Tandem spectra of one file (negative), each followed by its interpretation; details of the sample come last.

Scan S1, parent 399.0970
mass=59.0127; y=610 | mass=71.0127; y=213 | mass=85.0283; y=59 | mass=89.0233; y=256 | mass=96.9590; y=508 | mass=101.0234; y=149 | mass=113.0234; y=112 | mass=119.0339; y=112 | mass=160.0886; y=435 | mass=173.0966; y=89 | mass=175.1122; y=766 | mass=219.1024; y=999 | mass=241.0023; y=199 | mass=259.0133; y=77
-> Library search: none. No confident formula. The spectrum may be mixed. Retention 334 s. Energy setting: 40.

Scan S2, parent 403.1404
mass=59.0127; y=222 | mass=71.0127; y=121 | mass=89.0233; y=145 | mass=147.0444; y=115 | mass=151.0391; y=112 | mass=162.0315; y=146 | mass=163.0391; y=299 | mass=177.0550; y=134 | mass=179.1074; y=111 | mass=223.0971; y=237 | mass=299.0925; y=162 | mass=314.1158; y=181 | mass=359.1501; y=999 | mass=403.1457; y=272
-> Best ion formula, uncertain: C21H23O8-. The spectrum may be mixed. Retention 335 s. Energy setting: 40.
Annotated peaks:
m/z 59.0127 C2H3O2-
m/z 71.0127 C3H3O2-
m/z 89.0233 C3H5O3-
m/z 147.0444 C9H7O2-
m/z 151.0391 C8H7O3-
m/z 162.0315 C9H6O3-•
m/z 163.0391 C9H7O3-
m/z 177.0550 C10H9O3-
m/z 179.1074 C11H15O2-
m/z 223.0971 C12H15O4-

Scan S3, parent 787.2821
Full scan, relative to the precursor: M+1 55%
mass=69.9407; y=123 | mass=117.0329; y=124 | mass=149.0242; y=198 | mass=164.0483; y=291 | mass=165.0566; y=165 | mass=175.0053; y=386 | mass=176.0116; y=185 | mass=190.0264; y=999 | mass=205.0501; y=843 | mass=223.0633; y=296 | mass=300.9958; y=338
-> C39H47O17-; most likely C39H48O17 as [M-H]-. No structure assigned. Retention 331 s. Energy setting: 40.
Structure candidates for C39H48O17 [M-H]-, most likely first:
COc1cc(C=CC(=O)OCC2OC(OCC3C(CO)Cc4cc(OC)c(O)c(OC)c4C3c3cc(OC)c(O)c(OC)c3)C(O)C(O)C2O)cc(OC)c1O: 8%
COc1cc(C=CC(=O)OCC2OC(OCC3C(Cc4cc(OC)c(O)c(OC)c4)COC3c3cc(OC)c(O)c(OC)c3)C(O)C(O)C2O)cc(OC)c1O: 4%
COc1cc(C=CC(=O)OCC2OC(OCC3C(OC)Cc4cc(OC)c(O)c(OC)c4C3c3cc(OC)c(O)c(OC)c3)C(O)C(O)C2O)cc(OC)c1O: 3%
something else: 85%
Annotated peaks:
m/z 117.0329 C8H5O-
m/z 149.0242 C8H5O3-
m/z 190.0264 C10H6O4-•
m/z 205.0501 C11H9O4-

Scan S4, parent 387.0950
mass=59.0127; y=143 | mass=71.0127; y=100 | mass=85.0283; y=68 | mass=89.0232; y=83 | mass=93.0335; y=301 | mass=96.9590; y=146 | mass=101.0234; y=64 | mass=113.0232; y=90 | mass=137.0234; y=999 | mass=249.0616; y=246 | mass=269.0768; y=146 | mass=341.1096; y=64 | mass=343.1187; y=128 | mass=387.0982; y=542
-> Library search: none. Ranked ion formulas (unconfirmed): C17H15N4O7-, score 0.33. The spectrum may be mixed. Retention 332 s. Energy setting: 40.

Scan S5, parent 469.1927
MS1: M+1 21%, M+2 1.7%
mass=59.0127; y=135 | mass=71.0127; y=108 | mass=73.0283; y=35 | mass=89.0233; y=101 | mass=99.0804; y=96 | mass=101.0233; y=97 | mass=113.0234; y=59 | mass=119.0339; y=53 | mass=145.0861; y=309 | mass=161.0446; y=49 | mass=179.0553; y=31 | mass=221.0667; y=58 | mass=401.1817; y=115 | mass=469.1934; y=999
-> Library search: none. No confident formula. Precursor loses C12H20O10 to 145.0861. Retention 332 s. Energy setting: 40.

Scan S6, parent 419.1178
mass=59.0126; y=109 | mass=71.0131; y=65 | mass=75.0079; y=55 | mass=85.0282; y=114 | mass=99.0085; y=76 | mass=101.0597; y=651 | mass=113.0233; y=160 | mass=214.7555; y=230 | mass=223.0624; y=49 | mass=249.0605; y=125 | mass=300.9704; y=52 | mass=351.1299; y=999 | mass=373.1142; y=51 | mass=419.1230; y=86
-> The ion is C15H24NaO12-. This ion alone may not settle the call. The spectrum may be mixed. Retention 335 s. Energy setting: 40.

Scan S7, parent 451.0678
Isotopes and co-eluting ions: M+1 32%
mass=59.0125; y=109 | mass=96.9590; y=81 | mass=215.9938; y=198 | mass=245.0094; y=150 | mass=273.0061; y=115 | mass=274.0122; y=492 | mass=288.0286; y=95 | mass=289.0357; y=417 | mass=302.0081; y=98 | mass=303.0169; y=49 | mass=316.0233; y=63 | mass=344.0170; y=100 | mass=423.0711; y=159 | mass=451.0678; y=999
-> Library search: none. No confident formula. Precursor loses CO to 423.0711. Retention 332 s. Energy setting: 40.

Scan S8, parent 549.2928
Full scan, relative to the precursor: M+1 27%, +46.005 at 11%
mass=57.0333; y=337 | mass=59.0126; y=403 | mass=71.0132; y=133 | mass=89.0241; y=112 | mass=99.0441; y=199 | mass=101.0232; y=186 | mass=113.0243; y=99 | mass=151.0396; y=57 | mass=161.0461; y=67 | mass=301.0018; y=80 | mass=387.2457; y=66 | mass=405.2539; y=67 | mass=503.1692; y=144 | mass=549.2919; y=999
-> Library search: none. No confident formula. Retention 335 s. Energy setting: 40.

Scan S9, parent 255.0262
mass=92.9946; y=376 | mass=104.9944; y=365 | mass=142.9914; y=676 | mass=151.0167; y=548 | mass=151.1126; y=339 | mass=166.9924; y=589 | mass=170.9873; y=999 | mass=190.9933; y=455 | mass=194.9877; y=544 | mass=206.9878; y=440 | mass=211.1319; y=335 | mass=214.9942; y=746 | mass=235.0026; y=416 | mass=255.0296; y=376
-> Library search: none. No confident formula. The spectrum may be mixed. Retention 333 s. Energy setting: 40.

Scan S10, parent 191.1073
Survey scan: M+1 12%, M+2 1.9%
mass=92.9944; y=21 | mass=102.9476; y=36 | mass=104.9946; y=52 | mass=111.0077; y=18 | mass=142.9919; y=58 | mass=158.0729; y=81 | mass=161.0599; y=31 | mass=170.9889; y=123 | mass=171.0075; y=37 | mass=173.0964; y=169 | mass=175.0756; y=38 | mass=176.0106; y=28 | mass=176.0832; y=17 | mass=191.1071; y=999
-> Best ion formula, uncertain: C12H15O2-. Retention 333 s. Energy setting: 40.

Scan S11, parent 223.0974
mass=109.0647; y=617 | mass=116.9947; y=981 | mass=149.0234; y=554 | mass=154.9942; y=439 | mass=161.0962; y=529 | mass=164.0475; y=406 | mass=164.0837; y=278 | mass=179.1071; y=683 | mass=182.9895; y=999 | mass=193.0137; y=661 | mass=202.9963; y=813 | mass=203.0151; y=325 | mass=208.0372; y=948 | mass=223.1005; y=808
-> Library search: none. No confident formula. Precursor loses CO2 to 179.1071. The spectrum may be mixed. Retention 333 s. Energy setting: 40.

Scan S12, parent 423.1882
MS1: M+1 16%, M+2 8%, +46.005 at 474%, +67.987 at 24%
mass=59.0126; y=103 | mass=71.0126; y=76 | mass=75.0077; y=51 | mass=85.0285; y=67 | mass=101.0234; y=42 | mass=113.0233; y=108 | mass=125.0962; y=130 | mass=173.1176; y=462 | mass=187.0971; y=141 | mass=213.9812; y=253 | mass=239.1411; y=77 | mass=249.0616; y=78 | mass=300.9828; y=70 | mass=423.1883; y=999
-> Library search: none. No confident formula. Retention 335 s. Energy setting: 40.

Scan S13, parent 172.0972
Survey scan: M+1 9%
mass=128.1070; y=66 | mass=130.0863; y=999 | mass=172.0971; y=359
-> Tentatively N-acetyl-l-leucine, CC(=O)NC(CC(C)C)C(=O)O or a related isomer (C8H15NO3, [M-H]-). Class: Carboxylic acids and derivatives. Retention 331 s. Energy setting: 40.
Structure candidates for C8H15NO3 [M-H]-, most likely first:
N-acetyl-l-leucine, CC(=O)NC(CC(C)C)C(=O)O: 52%
N-Acetyl-allo-isoleucine, CCC(C)C(NC(C)=O)C(=O)O: 19%
something else: 29%
Annotated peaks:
m/z 128.1070 C7H14NO-
m/z 130.0863 C6H12NO2-
m/z 172.0971 C8H14NO3- precursor

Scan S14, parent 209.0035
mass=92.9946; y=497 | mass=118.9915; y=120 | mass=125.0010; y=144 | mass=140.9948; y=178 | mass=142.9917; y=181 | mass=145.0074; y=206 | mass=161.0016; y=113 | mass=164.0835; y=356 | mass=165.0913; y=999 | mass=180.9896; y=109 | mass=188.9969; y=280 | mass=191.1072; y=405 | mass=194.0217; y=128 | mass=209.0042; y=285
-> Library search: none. No confident formula. The spectrum may be mixed. Retention 333 s. Energy setting: 40.

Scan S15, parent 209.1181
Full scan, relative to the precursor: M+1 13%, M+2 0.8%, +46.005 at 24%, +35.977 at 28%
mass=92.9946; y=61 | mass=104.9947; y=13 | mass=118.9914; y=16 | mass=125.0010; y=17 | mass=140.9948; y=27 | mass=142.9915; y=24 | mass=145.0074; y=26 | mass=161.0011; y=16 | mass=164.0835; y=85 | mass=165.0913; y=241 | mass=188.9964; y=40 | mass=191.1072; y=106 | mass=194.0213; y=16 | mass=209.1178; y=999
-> C12H17O3-; most likely C12H18O3 as [M-H]-. No structure assigned. Retention 333 s. Energy setting: 40.
Annotated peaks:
m/z 164.0835 C10H12O2-•
m/z 165.0913 C10H13O2-
m/z 191.1072 C12H15O2-
m/z 209.1178 C12H17O3- precursor

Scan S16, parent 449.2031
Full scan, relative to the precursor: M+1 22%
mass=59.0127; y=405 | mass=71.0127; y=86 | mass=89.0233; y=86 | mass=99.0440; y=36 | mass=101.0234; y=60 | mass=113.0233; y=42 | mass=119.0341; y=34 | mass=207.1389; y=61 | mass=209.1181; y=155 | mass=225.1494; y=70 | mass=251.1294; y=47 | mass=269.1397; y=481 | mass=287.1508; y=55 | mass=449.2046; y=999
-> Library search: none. No confident formula. Retention 334 s. Energy setting: 40.

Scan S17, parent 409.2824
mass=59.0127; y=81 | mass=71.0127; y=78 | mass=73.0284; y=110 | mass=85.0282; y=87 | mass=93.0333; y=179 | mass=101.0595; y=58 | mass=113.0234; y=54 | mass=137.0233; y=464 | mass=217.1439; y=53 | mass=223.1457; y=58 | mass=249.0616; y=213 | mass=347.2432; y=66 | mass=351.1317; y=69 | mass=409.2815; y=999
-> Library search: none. No confident formula. The spectrum may be mixed. Retention 332 s. Energy setting: 40.

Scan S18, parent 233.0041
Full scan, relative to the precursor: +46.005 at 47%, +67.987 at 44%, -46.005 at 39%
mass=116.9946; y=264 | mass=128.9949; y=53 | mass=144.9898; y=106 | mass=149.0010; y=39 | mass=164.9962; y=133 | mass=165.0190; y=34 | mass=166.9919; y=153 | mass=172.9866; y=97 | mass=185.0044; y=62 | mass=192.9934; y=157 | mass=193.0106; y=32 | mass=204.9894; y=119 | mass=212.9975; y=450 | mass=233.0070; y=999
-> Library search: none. No confident formula. Precursor loses HF to 212.9975. Retention 332 s. Energy setting: 40.

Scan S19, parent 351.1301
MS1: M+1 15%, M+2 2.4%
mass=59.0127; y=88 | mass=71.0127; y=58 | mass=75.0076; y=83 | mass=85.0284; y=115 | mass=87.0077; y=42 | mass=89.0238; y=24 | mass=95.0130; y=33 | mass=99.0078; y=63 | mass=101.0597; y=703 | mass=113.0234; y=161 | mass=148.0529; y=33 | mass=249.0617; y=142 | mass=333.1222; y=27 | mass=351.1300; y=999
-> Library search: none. Ranked ion formulas (unconfirmed): C15H19N4O6-, score 0.21. Retention 334 s. Energy setting: 40.

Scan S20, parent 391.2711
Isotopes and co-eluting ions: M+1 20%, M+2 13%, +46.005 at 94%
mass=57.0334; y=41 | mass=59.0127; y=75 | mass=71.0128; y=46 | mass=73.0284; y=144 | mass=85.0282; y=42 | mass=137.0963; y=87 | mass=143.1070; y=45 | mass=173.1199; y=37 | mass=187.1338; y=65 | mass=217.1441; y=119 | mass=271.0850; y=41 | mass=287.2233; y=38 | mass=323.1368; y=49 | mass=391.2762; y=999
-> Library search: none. No confident formula. Retention 335 s. Energy setting: 40.

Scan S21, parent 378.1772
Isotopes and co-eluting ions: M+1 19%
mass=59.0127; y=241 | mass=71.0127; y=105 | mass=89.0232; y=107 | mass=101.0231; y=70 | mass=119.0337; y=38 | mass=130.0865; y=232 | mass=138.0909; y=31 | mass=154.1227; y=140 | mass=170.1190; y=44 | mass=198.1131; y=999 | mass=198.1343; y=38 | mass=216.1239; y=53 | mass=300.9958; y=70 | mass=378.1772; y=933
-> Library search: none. No confident formula. Precursor loses C6H12O6 to 198.1131. Retention 333 s. Energy setting: 40.

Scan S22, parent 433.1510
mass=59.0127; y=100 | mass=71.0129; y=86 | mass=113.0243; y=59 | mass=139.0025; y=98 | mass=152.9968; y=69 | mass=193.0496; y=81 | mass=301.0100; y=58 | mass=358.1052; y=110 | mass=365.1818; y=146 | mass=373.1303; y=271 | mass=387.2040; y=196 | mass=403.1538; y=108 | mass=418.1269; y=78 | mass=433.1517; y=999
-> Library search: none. No confident formula. The spectrum may be mixed. Retention 332 s. Energy setting: 40.

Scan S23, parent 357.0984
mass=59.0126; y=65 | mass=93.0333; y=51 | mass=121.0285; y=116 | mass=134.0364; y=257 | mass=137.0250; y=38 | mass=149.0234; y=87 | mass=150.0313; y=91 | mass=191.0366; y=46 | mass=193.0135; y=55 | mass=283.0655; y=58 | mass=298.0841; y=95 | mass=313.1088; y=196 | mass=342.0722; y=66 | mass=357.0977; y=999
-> Best ion formula, uncertain: C19H17O7-. The spectrum may be mixed. Retention 334 s. Energy setting: 40.
Annotated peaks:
m/z 59.0126 C2H3O2-
m/z 93.0333 C6H5O-
m/z 121.0285 C7H5O2-
m/z 134.0364 C8H6O2-•
m/z 149.0234 C8H5O3-
m/z 150.0313 C8H6O3-•
m/z 193.0135 C9H5O5-
m/z 342.0722 C18H14O7-•
m/z 357.0977 C19H17O7- precursor

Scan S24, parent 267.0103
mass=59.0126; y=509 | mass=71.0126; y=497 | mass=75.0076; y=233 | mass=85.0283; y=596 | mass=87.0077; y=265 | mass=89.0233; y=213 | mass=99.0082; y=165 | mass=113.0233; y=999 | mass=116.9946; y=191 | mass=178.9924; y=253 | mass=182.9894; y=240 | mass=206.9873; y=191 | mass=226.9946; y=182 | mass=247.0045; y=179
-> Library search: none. No confident formula. The spectrum may be mixed. Retention 332 s. Energy setting: 40.

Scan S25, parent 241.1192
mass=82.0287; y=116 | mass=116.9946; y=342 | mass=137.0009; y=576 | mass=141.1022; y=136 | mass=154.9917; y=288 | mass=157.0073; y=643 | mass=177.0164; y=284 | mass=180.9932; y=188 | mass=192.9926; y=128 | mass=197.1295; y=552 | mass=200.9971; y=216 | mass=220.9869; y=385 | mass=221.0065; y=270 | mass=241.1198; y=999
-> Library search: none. No confident formula. The spectrum may be mixed. Retention 331 s. Energy setting: 40.

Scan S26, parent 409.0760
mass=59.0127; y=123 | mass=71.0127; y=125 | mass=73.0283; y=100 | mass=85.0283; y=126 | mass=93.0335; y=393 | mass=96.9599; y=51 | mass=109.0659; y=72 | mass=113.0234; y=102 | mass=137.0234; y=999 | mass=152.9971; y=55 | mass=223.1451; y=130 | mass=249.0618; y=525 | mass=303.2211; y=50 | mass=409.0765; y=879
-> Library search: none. No confident formula. The spectrum may be mixed. Retention 334 s. Energy setting: 40.

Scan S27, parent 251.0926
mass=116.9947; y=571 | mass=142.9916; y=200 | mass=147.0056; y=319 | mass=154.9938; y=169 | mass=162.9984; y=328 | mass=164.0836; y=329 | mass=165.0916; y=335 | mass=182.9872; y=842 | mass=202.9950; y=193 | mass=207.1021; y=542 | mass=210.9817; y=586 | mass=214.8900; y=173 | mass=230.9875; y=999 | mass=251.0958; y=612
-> Best ion formula, uncertain: C13H15O5-. The spectrum may be mixed. Retention 333 s. Energy setting: 40.

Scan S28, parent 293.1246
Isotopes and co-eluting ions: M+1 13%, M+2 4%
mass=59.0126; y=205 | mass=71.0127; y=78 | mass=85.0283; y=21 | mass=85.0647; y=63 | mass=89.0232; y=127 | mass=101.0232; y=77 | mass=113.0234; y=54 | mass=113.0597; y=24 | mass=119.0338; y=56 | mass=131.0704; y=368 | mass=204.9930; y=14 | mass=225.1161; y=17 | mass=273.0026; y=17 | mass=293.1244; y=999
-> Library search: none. Ranked ion formulas (unconfirmed): C13H17N4O4-, score 0.09. Precursor loses C6H10O5 to 131.0704. Retention 333 s. Energy setting: 40.

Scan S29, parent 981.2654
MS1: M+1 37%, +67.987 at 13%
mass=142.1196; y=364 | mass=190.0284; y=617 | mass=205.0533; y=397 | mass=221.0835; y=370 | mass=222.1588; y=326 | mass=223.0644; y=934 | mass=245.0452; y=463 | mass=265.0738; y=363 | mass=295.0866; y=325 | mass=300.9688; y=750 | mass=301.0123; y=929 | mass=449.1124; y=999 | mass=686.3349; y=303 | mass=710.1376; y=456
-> The ion is C45H50NaO23-. This ion alone may not settle the call. Retention 336 s. Energy setting: 40.

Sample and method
Sample origin: Triticum aestivum
Acquired on: Thermo Q Exactive HF-X Orbitrap
Strain: Zhoumai 22
Material: grain
Method: negative polarity, C18
Extract: 80% methanol
Run details: sample source: wheat grains; cultivar: ZM22
Title: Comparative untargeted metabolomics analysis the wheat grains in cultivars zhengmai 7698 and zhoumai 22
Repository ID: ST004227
